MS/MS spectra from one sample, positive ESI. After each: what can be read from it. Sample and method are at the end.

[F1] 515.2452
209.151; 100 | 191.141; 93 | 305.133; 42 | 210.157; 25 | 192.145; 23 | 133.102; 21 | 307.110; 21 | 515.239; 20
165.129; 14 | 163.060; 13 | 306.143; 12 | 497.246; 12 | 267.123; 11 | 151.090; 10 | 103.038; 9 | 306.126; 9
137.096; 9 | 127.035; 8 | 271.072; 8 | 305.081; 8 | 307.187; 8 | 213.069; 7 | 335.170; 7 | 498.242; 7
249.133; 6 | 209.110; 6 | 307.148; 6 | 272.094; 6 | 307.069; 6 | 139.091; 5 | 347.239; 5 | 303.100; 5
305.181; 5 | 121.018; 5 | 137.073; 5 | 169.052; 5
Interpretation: Best ion formula, uncertain: C25H39O11+. A better scan would help confirm this. Some main peaks are unassigned, so the spectrum may be mixed. It comes off at 199 s.

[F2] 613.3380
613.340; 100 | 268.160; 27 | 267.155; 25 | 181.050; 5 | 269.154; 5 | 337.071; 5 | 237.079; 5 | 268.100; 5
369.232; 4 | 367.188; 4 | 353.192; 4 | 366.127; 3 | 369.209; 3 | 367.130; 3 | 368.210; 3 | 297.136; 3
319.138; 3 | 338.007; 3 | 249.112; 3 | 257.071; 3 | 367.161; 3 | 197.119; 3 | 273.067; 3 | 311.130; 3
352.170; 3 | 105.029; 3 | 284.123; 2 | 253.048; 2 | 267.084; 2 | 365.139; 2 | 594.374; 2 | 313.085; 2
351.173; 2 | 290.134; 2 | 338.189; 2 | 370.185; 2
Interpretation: Best ion formula, uncertain: C26H54NaO14+. Another ion of the same compound would help confirm this. It comes off at 176 s.

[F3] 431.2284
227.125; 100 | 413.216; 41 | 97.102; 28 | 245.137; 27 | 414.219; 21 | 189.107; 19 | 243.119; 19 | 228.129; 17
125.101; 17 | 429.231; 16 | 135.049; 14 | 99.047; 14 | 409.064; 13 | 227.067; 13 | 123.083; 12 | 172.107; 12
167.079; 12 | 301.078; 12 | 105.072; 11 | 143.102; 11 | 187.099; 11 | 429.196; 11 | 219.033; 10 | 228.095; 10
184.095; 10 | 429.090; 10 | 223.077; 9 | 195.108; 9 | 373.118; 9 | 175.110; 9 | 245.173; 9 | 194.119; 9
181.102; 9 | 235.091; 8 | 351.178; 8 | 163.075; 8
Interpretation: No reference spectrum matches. Ranked ion formulas (unconfirmed): C23H29F2N4O2+, score 0.11. Mass differences fit H2O to 413.216. By mass alone: 97.102 C7H13+. It comes off at 247 s.

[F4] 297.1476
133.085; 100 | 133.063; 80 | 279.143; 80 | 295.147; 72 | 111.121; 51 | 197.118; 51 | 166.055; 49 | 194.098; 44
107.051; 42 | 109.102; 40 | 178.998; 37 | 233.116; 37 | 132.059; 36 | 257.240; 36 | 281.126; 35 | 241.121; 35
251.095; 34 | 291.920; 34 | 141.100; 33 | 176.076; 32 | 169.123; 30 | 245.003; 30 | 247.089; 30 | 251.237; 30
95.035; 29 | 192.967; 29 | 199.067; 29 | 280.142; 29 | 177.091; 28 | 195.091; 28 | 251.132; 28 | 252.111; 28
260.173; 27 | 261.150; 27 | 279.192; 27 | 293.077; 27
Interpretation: Best ion formula, uncertain: C19H21O3+. Some main peaks are unassigned, so the spectrum may be mixed. It comes off at 175 s.

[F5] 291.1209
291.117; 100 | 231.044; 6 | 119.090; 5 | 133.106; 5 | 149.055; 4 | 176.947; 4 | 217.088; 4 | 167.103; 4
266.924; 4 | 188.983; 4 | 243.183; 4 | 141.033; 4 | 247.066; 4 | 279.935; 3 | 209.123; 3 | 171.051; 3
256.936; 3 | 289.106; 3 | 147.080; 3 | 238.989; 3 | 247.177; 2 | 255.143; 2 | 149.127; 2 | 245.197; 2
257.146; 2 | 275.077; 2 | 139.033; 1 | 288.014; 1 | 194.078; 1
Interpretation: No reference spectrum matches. Formula: undetermined. Mass differences fit HCl to 255.143. By mass alone: 149.127 C6H17N2O2+. It comes off at 183 s.

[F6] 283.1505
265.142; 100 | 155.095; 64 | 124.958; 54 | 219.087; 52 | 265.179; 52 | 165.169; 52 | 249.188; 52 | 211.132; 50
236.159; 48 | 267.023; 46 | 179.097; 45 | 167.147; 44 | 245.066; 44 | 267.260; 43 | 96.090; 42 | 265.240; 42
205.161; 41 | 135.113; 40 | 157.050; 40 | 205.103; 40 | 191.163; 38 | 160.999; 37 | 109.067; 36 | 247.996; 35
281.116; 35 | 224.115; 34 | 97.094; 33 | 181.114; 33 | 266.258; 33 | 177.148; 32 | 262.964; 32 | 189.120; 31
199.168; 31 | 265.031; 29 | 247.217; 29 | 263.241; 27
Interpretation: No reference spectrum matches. Formula: undetermined. Mass differences fit H2O to 265.142, C6H6 to 205.103. It comes off at 201 s.

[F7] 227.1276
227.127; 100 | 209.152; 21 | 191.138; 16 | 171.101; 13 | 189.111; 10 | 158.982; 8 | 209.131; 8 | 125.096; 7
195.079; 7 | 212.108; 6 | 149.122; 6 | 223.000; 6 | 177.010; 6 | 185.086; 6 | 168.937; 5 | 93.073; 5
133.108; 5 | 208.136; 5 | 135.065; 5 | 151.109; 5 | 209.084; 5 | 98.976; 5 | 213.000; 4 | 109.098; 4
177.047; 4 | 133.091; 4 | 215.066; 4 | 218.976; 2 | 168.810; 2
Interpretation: Best ion formula, uncertain: C12H19O4+. A better scan would help confirm this. It comes off at 180 s.

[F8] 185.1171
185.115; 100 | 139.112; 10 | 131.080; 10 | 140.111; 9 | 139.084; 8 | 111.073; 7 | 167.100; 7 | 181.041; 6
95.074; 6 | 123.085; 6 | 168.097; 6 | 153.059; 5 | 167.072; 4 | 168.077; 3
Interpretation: Ion formula C10H17O3+; adduct and structure open. A better scan would help confirm this. It comes off at 174 s.

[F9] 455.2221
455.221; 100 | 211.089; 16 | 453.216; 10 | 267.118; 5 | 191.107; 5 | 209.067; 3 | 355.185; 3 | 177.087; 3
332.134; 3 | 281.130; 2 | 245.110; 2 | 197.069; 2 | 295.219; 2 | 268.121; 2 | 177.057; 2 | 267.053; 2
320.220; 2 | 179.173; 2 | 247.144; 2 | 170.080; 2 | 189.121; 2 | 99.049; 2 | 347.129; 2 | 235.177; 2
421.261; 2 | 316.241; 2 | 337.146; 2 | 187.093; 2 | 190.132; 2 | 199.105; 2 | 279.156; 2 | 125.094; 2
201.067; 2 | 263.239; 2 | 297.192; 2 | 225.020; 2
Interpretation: Best ion formula, uncertain: C21H36NaO9+. A better scan would help confirm this. It comes off at 257 s.

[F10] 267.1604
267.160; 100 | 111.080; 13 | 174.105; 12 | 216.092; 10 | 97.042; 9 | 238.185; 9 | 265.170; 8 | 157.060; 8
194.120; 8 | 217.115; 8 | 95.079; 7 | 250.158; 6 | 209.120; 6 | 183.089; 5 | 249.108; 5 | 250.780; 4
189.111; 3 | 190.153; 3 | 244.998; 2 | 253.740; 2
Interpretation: Best ion formula, uncertain: C15H23O4+. A better scan would help confirm this. It comes off at 264 s.

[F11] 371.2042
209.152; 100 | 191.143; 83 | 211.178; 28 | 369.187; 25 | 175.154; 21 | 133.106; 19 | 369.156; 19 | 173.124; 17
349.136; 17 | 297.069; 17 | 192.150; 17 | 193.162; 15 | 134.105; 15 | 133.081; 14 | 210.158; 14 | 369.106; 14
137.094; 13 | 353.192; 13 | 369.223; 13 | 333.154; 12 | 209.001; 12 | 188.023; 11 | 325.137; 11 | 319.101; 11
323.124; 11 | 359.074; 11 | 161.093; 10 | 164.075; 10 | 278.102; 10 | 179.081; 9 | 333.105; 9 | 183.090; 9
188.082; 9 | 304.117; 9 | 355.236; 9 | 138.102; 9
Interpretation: Best ion formula, uncertain: C19H31O7+. A better scan would help confirm this. Some main peaks are unassigned, so the spectrum may be mixed. It comes off at 181 s.

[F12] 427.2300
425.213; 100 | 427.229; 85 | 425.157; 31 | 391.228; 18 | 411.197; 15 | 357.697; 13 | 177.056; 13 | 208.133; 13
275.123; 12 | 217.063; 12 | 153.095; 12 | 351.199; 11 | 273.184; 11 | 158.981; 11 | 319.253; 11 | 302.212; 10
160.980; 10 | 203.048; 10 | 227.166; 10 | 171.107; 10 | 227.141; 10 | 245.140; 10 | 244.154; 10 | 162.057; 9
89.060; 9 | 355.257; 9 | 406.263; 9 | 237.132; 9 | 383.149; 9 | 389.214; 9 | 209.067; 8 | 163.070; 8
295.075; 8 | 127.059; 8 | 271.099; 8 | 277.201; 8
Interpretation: Ion formula C20H36NaO8+; adduct and structure open. Another ion of the same compound would help confirm this. It comes off at 253 s.

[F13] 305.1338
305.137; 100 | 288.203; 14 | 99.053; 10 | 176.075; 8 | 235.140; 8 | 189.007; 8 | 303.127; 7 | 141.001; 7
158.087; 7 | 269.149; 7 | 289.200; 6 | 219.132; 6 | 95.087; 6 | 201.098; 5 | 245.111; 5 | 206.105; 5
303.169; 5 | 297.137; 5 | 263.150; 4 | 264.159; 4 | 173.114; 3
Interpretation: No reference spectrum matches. Formula: undetermined. Mass differences fit C3H2O3 to 219.132. By mass alone: 95.087 C7H11+. It comes off at 205 s.

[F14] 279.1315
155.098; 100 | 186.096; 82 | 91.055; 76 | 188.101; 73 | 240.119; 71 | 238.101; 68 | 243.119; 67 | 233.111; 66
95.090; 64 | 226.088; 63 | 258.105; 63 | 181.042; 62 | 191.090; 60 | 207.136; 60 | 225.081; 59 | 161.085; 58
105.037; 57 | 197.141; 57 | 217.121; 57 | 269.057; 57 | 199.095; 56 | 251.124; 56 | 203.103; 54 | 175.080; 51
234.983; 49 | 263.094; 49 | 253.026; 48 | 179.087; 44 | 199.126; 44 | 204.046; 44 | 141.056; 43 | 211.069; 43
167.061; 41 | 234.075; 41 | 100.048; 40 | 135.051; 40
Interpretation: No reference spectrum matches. Formula: undetermined. Mass differences fit C2H7N to 234.075, C5H8 to 211.069. It comes off at 177 s.

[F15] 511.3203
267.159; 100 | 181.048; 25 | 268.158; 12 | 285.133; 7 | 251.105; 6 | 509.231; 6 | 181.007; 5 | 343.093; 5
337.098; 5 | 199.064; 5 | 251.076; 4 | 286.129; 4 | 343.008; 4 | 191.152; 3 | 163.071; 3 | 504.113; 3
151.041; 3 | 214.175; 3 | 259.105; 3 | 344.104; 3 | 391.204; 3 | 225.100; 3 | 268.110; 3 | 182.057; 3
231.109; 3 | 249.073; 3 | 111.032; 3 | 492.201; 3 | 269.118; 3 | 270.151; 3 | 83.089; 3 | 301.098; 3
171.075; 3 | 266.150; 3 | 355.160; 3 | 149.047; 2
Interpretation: Ion formula C26H48NaO8+; adduct and structure open. A better scan would help confirm this. It comes off at 178 s.

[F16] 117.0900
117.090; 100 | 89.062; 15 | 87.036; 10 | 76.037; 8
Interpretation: C6H13O2+; most likely C6H12O2 as [M+H]+. No structure assigned. It comes off at 204 s.

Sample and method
Source given for the study: environmental samples
Mass spectrometer: maXis
Sample metadata: setting: semi-arid steppe facility; treatment: cadaver decomposition; method: reverse phase C18, positive ESI, maXis II; material: soil swab near human cadaver
Title: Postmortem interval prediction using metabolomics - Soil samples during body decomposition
